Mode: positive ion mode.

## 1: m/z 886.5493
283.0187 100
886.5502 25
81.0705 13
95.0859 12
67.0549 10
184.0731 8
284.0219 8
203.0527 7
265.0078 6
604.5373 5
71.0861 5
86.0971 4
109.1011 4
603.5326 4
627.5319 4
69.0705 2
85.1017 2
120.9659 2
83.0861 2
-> Tentatively the lipid PI 36:2 (C45H83O13P, [M+Na]+). What was isolated is the M+1 isotope of that ion. (p = 0.63). Retention 13.9 min.

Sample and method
Organism or sample type: Homo sapiens
MS platform: Q-Exactive MS
Study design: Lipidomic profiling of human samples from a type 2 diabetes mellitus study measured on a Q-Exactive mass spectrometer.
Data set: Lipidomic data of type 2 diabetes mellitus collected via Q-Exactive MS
